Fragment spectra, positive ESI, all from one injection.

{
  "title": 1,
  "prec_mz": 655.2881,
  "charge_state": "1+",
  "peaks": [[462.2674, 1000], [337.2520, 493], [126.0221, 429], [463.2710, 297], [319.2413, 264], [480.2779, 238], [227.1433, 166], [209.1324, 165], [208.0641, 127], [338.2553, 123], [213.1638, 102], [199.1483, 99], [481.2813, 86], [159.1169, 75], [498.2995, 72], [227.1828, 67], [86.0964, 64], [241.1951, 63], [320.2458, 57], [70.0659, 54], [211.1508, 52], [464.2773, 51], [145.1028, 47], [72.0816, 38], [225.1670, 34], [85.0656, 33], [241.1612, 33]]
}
Ion C28H51N2O11S2+, likely [M+NH4]+ of C28H47NO11S2; structure open. Confidence 0.75. RT = 197 s.
Fragment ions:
- 70.0659 C4H8N+
- 86.0964 C5H12N+
- 126.0221 C2H8NO3S+
- 159.1169 C12H15+
- 199.1483 C15H19+
- 208.0641 C7H14NO4S+
- 211.1508 C13H23S+
- 213.1638 C16H21+
- 227.1433 C16H19O+
- 227.1828 C14H27S+
- 241.1951 C18H25+

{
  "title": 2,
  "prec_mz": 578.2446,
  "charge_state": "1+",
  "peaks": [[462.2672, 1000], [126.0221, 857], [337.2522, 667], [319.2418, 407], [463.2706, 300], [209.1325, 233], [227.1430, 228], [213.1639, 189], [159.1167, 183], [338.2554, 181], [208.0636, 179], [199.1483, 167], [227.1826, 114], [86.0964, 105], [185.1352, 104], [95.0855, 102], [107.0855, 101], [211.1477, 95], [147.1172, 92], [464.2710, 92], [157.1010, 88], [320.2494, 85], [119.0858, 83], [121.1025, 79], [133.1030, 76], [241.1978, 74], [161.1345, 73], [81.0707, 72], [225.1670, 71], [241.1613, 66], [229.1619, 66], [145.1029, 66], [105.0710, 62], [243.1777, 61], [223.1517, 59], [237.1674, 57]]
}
Tentatively 3-Sulfocholyltaurine, CC(CCC(=O)NCCS(=O)(=O)O)C1CCC2C3C(O)CC4CC(OS(=O)(=O)O)CCC4(C)C3CC(O)C12C or a related isomer (C26H45NO10S2, [M+H-H2O]+). Class: Steroids and steroid derivatives. Confidence 0.52. RT = 197 s.
Fragment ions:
- 81.0707 C6H9+
- 86.0964 C5H12N+
- 95.0855 C7H11+
- 105.0710 C8H9+
- 107.0855 C8H11+
- 119.0858 C9H11+
- 121.1025 C9H13+
- 126.0221 C2H8NO3S+
- 147.1172 C11H15+
- 157.1010 C12H13+
- 159.1167 C12H15+
- 185.1352 C11H21S+
- 199.1483 C15H19+
- 208.0636 C7H14NO4S+
- 209.1325 C16H17+
- 211.1477 C16H19+
- 213.1639 C16H21+
- 223.1517 C14H23S+
- 225.1670 C14H25S+
- 227.1430 C16H19O+
- 227.1826 C14H27S+
- 229.1619 C13H25OS+
- 237.1674 C15H25S+
- 241.1613 C14H25OS+
- 241.1978 C15H29S+
- 243.1777 C14H27OS+
- 319.2418 C24H31+
- 337.2522 C24H33O+
- 462.2672 C22H40NO9+ (C4H4S2 lost)
Structure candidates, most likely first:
- 3-Sulfocholyltaurine, CC(CCC(=O)NCCS(=O)(=O)O)C1CCC2C3C(O)CC4CC(OS(=O)(=O)O)CCC4(C)C3CC(O)C12C as [M+H-H2O]+, p=20%
- CC(CCC(=O)NCCS(=O)(=O)O)C1CCC2C3C(OS(=O)(=O)O)CC4CC(O)CCC4(C)C3CC(O)C12C as [M+H-H2O]+, p=7%
- CC(CCC(=O)NCCS(=O)(=O)O)C1CCC2C3C(O)C=C4CC(OS(=O)(=O)O)CCC4(C)C3CCC12C as [M+H]+, p=6%
- other, p=67%

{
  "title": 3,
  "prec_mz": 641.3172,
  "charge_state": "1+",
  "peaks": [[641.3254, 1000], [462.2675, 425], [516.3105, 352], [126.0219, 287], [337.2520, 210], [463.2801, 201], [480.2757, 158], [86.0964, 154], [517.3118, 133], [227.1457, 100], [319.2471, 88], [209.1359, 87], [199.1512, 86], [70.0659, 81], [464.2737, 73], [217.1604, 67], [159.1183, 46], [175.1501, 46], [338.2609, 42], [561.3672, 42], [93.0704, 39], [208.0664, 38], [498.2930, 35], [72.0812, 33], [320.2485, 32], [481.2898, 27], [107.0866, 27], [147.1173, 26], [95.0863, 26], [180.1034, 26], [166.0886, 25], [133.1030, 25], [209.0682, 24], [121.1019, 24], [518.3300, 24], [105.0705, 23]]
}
Small ions: 147.1173 C11H15+, 121.1019 C9H13+, 107.0866 C8H11+, 105.0705 C8H9+, 95.0863 C7H11+, 93.0704 C7H9+, 86.0964 C5H12N+, 72.0812 C4H10N+, 70.0659 C4H8N+. Often a marker: 86.0964 (leucine or isoleucine immonium), 70.0659 (proline immonium); isomers are possible. Formula: undetermined. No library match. RT = 198 s

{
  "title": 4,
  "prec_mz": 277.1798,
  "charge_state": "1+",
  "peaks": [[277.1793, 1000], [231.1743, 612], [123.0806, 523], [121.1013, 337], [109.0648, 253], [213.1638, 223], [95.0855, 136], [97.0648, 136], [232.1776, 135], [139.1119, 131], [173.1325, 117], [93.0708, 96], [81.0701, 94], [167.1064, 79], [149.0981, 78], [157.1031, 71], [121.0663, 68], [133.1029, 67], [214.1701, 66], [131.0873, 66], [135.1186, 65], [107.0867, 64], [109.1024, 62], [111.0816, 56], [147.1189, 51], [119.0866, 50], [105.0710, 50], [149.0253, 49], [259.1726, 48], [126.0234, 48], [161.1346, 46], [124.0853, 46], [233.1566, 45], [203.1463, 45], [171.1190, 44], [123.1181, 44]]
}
Tentatively 13-Keto-8(14)-Podocarpen-18-oic acid, CC1(C(=O)O)CCCC2(C)C3CCC(=O)C=C3CCC12 (C17H24O3, [M+H]+). Confidence 0.59. RT = 198 s.
Fragment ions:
- 81.0701 C6H9+ (C11H16O3 lost)
- 93.0708 C7H9+ (C10H16O3 lost)
- 95.0855 C7H11+ (C10H14O3 lost)
- 97.0648 C6H9O+ (C11H16O2 lost)
- 105.0710 C8H9+ (C9H16O3 lost)
- 107.0867 C8H11+ (C9H14O3 lost)
- 109.0648 C7H9O+ (C10H16O2 lost)
- 109.1024 C8H13+ (C9H12O3 lost)
- 111.0816 C7H11O+ (C10H14O2 lost)
- 119.0866 C9H11+ (C8H14O3 lost)
- 121.1013 C9H13+ (C8H12O3 lost)
- 123.0806 C8H11O+ (C9H14O2 lost)
- 123.1181 C9H15+ (C8H10O3 lost)
- 139.1119 C9H15O+ (C8H10O2 lost)
- 167.1064 C10H15O2+ (C7H10O lost)
- 173.1325 C13H17+ (C4H8O3 lost)
- 213.1638 C16H21+ (CH2O2 + H2O lost)
- 231.1743 C16H23O+ (CH2O2 lost)
- 277.1793 C17H25O3+ precursor
Structure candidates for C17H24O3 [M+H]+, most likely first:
- 13-Keto-8(14)-Podocarpen-18-oic acid, CC1(C(=O)O)CCCC2(C)C3CCC(=O)C=C3CCC12, p=59%
- other, p=41%

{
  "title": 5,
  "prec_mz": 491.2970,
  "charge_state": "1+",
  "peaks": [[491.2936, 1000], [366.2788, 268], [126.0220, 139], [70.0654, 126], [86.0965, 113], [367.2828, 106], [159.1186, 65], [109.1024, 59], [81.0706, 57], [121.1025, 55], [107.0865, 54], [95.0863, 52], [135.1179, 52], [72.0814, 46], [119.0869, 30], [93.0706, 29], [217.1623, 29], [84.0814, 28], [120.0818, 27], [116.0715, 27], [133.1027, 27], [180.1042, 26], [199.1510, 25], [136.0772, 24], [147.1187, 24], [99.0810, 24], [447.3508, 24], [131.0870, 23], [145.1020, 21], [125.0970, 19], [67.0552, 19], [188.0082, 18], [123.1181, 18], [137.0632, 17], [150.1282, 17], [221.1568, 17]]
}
Small ions: 150.1282 C10H16N+, 145.1020 C11H13+, 135.1179 C10H15+, 125.0970 C8H13O+, 123.1181 C9H15+, 121.1025 C9H13+, 120.0818 C8H10N+, 116.0715 C5H10NO2+, 109.1024 C8H13+, 107.0865 C8H11+, 95.0863 C7H11+, 93.0706 C7H9+, 86.0965 C5H12N+, 84.0814 C5H10N+, 81.0706 C6H9+, 72.0814 C4H10N+, 70.0654 C4H8N+, 67.0552 C5H7+. Often a marker: 86.0965 (leucine or isoleucine immonium), 70.0654 (proline immonium); isomers are possible. Formula: undetermined. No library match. RT = 198 s

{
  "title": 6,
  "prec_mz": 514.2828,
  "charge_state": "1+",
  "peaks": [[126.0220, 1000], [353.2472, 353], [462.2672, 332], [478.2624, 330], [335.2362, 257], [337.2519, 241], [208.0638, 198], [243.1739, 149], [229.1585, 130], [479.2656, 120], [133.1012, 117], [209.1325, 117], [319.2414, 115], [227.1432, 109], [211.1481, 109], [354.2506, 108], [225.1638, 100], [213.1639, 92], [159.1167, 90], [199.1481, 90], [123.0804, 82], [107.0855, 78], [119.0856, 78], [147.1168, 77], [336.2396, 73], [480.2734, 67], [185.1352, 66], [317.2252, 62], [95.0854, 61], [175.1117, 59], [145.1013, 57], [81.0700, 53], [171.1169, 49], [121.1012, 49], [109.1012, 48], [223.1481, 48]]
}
[M+H]+ of C26H43NO7S; probably CC(CCC(=O)NCCS(=O)(=O)O)C1CCC2C3C(O)CC4CC(=O)CCC4(C)C3CC(O)C12C or a near isomer. Class: Steroids and steroid derivatives. Confidence 0.73. RT = 200 s.
Fragment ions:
- 81.0700 C6H9+
- 95.0854 C7H11+
- 107.0855 C8H11+
- 109.1012 C8H13+
- 119.0856 C9H11+
- 121.1012 C9H13+
- 123.0804 C8H11O+
- 126.0220 C2H8NO3S+
- 133.1012 C10H13+
- 145.1013 C11H13+
- 147.1168 C11H15+
- 159.1167 C12H15+
- 171.1169 C13H15+
- 175.1117 C12H15O+
- 185.1352 C11H21S+
- 199.1481 C15H19+
- 208.0638 C7H14NO4S+
- 209.1325 C16H17+
- 211.1481 C16H19+
- 213.1639 C16H21+
- 223.1481 C17H19+
- 225.1638 C17H21+
- 227.1432 C16H19O+
- 229.1585 C16H21O+
- 243.1739 C17H23O+
- 317.2252 C24H29+ (C2H15NO7S lost)
- 319.2414 C24H31+ (C2H13NO7S lost)
- 335.2362 C24H31O+ (C2H13NO6S lost)
- 337.2519 C24H33O+ (C2H11NO6S lost)
- 353.2472 C24H33O2+ (C2H11NO5S lost)
- 478.2624 C26H40NO5S+ (2 H2O lost)

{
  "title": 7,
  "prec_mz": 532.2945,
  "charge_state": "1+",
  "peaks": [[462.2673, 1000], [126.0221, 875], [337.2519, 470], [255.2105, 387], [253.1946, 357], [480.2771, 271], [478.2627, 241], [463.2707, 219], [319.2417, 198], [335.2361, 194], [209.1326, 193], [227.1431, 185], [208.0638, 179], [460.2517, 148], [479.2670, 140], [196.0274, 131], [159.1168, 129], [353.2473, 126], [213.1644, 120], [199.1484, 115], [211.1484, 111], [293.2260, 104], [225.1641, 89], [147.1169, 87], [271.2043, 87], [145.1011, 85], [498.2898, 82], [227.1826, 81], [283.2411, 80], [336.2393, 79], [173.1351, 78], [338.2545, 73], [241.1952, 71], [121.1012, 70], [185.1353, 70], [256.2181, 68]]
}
Ion C26H46NO8S+, likely [M+H]+ of C26H45NO8S; structure open. A better scan would help confirm this. Confidence 0.90. RT = 201 s.
Fragment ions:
- 121.1012 C9H13+
- 126.0221 C2H8NO3S+
- 145.1011 C11H13+
- 147.1169 C11H15+
- 159.1168 C12H15+
- 173.1351 C10H21S+
- 185.1353 C11H21S+
- 196.0274 C5H10NO5S+
- 199.1484 C15H19+
- 208.0638 C7H14NO4S+
- 209.1326 C16H17+
- 211.1484 C16H19+
- 213.1644 C16H21+
- 225.1641 C17H21+
- 227.1431 C16H19O+
- 227.1826 C14H27S+
- 241.1952 C18H25+
- 253.1946 C19H25+
- 255.2105 C19H27+
- 271.2043 C19H27O+
- 283.2411 C21H31+
- 319.2417 C24H31+
- 335.2361 C24H31O+ (C2H15NO7S lost)
- 337.2519 C24H33O+ (C2H13NO7S lost)
- 353.2473 C24H33O2+ (C2H13NO6S lost)
- 460.2517 C26H38NO4S+ (H8O4 lost)
- 478.2627 C26H40NO5S+ (3 H2O lost)
- 479.2670 C23H43O8S+ (C3H3N lost)
Structure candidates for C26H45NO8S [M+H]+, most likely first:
- CC(CC(O)C(=O)NCCS(=O)(=O)O)C1CC(O)C2C3C(O)CC4CC(O)CCC4(C)C3CCC12C, p=8%
- CC(CC(O)C(=O)NCCS(=O)(=O)O)C1CCC2C3C(O)C(O)C4CC(O)CCC4(C)C3CCC12C (in silico), p=7%
- other, p=85%

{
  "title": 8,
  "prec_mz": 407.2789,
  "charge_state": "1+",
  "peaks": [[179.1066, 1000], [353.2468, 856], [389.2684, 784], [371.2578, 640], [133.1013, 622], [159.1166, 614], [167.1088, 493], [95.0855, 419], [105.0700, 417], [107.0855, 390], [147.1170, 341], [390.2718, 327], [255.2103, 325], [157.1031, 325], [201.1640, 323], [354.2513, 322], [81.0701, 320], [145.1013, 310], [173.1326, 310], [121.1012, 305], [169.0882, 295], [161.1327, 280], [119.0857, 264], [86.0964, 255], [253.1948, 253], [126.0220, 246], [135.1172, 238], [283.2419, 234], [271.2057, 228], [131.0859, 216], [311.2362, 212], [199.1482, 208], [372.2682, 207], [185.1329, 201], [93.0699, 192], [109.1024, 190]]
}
Neutral losses: H2O to 389.2684, 2 H2O to 371.2578, 3 H2O to 353.2468. Small ions: 173.1326 C13H17+, 161.1327 C12H17+, 159.1166 C12H15+, 147.1170 C11H15+, 145.1013 C11H13+, 135.1172 C10H15+, 133.1013 C10H13+, 131.0859 C10H11+, 121.1012 C9H13+, 119.0857 C9H11+, 109.1024 C8H13+, 107.0855 C8H11+, 105.0700 C8H9+, 95.0855 C7H11+, 93.0699 C7H9+, 86.0964 C5H12N+, 81.0701 C6H9+. Often a marker: 86.0964 (leucine or isoleucine immonium); isomers are possible. Formula: undetermined. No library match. RT = 201 s

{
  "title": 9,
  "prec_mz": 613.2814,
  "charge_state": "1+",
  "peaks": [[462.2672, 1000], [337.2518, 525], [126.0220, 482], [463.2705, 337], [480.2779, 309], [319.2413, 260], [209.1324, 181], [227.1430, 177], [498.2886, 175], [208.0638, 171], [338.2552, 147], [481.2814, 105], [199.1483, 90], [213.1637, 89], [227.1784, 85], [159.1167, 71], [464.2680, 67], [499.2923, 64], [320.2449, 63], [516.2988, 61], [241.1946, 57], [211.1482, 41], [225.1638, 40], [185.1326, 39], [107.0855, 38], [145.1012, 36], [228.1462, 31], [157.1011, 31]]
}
Tentatively 3-Sulfocholyltaurine, CC(CCC(=O)NCCS(=O)(=O)O)C1CCC2C3C(O)CC4CC(OS(=O)(=O)O)CCC4(C)C3CC(O)C12C or a related isomer (C26H45NO10S2, [M+NH4]+). Confidence 0.52. RT = 201 s.
Fragment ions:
- 126.0220 C2H8NO3S+
- 159.1167 C12H15+
- 199.1483 C15H19+
- 208.0638 C7H14NO4S+
- 211.1482 C16H19+
- 213.1637 C16H21+
- 227.1430 C16H19O+
- 227.1784 C17H23+
- 241.1946 C18H25+
- 462.2672 C22H40NO9+ (C4H9NOS2 lost)
- 498.2886 C23H48NO6S2+ (C3HNO4 lost)
- 516.2988 C26H46NO7S+ (H3NO3S lost)
Structure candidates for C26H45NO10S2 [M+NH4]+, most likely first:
- 3-Sulfocholyltaurine, CC(CCC(=O)NCCS(=O)(=O)O)C1CCC2C3C(O)CC4CC(OS(=O)(=O)O)CCC4(C)C3CC(O)C12C, p=28%
- CC(CCC(=O)NCCS(=O)(=O)O)C1CCC2C3C(OS(=O)(=O)O)CC4CC(O)CCC4(C)C3CC(O)C12C, p=14%
- CC(CCC(=O)NCCS(=O)(=O)O)C1CCC2C3C(O)CC4CC(O)CCC4(C)C3CC(OS(=O)(=O)O)C12C (in silico), p=3%
- other, p=55%

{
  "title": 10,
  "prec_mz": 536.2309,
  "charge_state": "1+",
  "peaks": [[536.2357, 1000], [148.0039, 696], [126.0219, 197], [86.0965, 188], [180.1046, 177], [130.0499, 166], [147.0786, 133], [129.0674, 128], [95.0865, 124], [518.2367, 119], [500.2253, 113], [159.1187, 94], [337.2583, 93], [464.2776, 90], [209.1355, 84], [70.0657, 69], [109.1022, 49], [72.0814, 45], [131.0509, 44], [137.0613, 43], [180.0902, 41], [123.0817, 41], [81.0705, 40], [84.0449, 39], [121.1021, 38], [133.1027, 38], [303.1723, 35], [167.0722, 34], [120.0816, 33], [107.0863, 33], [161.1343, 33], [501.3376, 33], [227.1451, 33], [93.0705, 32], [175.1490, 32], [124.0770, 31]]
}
Small ions: 130.0499 C5H8NO3+, 123.0817 C8H11O+, 121.1021 C9H13+, 109.1022 C8H13+, 95.0865 C7H11+, 86.0965 C5H12N+, 84.0449 C4H6NO+, 81.0705 C6H9+, 72.0814 C4H10N+, 70.0657 C4H8N+. Often a marker: 86.0965 (leucine or isoleucine immonium); isomers are possible. Formula: undetermined. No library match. RT = 201 s

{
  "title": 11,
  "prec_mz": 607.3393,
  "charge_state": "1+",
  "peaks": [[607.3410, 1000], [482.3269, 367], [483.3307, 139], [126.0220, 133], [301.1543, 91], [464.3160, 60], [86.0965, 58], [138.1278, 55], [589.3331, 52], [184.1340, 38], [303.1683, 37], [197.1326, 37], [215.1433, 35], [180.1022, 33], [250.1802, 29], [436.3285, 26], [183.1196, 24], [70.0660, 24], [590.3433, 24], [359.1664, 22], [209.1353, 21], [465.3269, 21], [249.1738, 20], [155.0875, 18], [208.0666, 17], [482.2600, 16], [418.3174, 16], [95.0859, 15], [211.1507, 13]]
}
Small ions: 138.1278 C9H16N+, 86.0965 C5H12N+, 70.0660 C4H8N+. Often a marker: 86.0965 (leucine or isoleucine immonium); isomers are possible. Formula: undetermined. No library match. RT = 203 s

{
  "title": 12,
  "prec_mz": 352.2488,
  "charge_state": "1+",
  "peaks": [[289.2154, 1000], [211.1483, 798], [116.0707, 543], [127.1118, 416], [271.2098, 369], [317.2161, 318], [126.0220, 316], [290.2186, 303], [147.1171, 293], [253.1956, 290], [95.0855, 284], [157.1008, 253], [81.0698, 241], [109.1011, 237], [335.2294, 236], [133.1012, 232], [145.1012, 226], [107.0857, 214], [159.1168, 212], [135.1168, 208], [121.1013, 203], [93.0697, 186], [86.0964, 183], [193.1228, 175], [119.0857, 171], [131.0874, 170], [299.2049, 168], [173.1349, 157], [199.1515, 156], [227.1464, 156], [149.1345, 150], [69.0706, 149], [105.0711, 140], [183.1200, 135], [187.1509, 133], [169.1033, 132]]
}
Tentative composition C20H34NO4+. Confidence 0.58. RT = 203 s.
Fragment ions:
- 69.0706 C5H9+
- 81.0698 C6H9+
- 93.0697 C7H9+
- 95.0855 C7H11+
- 105.0711 C8H9+
- 107.0857 C8H11+
- 109.1011 C8H13+
- 119.0857 C9H11+
- 121.1013 C9H13+
- 127.1118 C8H15O+
- 133.1012 C10H13+
- 135.1168 C10H15+
- 145.1012 C11H13+
- 147.1171 C11H15+
- 157.1008 C12H13+ (C8H21NO4 lost)
- 159.1168 C12H15+ (C8H19NO4 lost)
- 193.1228 C12H17O2+ (C8H17NO2 lost)
- 253.1956 C19H25+ (CH9NO4 lost)
- 289.2154 C19H29O2+ (CH5NO2 lost)

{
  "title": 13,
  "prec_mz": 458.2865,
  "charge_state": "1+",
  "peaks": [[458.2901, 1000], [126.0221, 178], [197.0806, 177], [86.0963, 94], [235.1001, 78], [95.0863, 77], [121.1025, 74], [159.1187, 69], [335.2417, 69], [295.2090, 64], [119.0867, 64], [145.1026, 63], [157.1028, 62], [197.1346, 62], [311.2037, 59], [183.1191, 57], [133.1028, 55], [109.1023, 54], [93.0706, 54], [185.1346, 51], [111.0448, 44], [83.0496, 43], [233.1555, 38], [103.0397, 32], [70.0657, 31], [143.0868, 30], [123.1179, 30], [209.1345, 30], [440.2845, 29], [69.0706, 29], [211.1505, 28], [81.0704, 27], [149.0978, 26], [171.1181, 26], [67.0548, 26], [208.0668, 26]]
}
Tentative composition C27H40NO5+. A better scan would help confirm this. Confidence 0.86. RT = 204 s.
Fragment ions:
- 67.0548 C5H7+
- 69.0706 C5H9+
- 70.0657 C4H8N+
- 81.0704 C6H9+
- 83.0496 C5H7O+
- 86.0963 C5H12N+
- 93.0706 C7H9+
- 95.0863 C7H11+
- 103.0397 C4H7O3+
- 109.1023 C8H13+
- 111.0448 C6H7O2+
- 119.0867 C9H11+
- 123.1179 C9H15+
- 143.0868 C11H11+
- 171.1181 C13H15+
- 197.0806 C10H13O4+
- 233.1555 C15H21O2+
- 235.1001 C16H13NO+•
- 458.2901 C27H40NO5+ precursor

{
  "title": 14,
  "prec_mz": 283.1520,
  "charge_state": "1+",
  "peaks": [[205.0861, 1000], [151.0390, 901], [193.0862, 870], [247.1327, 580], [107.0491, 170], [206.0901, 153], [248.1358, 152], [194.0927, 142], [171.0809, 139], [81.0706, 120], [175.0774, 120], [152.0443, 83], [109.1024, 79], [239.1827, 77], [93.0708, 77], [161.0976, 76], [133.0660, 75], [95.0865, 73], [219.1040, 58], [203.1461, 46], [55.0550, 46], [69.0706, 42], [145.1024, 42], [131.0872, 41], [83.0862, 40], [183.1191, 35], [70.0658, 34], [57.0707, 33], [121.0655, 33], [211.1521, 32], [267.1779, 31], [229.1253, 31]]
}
Ion C15H23O5+, likely [M+H]+ of C15H22O5; structure open. Confidence 0.86. RT = 205 s.
Fragment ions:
- 55.0550 C4H7+
- 69.0706 C5H9+
- 81.0706 C6H9+
- 93.0708 C7H9+ (C8H14O5 lost)
- 95.0865 C7H11+ (C8H12O5 lost)
- 107.0491 C7H7O+ (C8H16O4 lost)
- 109.1024 C8H13+ (C7H10O5 lost)
- 133.0660 C9H9O+ (C6H14O4 lost)
- 145.1024 C11H13+ (C4H10O5 lost)
- 151.0390 C8H7O3+ (C7H16O2 lost)
- 171.0809 C12H11O+ (C3H12O4 lost)
- 193.0862 C11H13O3+ (C4H10O2 lost)
- 194.0927 C11H14O3+•
- 205.0861 C12H13O3+ (C3H10O2 lost)
- 247.1327 C15H19O3+ (2 H2O lost)

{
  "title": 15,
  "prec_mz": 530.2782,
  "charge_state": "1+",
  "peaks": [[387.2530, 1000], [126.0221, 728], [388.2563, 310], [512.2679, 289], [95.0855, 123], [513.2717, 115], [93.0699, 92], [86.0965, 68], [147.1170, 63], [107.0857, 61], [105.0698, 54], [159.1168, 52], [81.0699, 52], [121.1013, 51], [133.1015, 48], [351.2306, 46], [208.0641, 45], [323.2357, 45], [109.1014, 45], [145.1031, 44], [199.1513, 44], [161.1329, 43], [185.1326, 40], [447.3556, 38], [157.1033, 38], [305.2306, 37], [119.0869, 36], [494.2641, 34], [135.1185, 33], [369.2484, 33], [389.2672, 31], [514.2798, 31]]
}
Tentative composition C26H44NO8S+. Confidence 0.88. RT = 206 s.
Fragment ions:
- 81.0699 C6H9+
- 86.0965 C5H12N+
- 93.0699 C7H9+
- 95.0855 C7H11+
- 105.0698 C8H9+
- 107.0857 C8H11+
- 109.1014 C8H13+
- 121.1013 C9H13+
- 126.0221 C2H8NO3S+
- 133.1015 C10H13+
- 147.1170 C11H15+
- 159.1168 C12H15+
- 161.1329 C12H17+
- 185.1326 C14H17+
- 199.1513 C12H23S+
- 208.0641 C7H14NO4S+
- 323.2357 C23H31O+
- 351.2306 C24H31O2+ (C2H13NO6S lost)
- 387.2530 C24H35O4+ (C2H9NO4S lost)
- 512.2679 C26H42NO7S+ (H2O lost)

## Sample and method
Species: Mus musculus
Instrument: Q-Exactive
Preparation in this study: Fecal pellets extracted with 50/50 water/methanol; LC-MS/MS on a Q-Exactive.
Medium: high-fat diet
Genotype: LDLR knockout
Cage: 6
Time: collection 12
Dose: 6 weeks
Extract: 50/50 water/methanol
Latitude and longitude as deposited: 32.84 N, 117.26 W
Material: feces
Treatment: intermittent hypoxia (IHH)
Setting: In chamber
Project: Mouse Fecal Metabolites
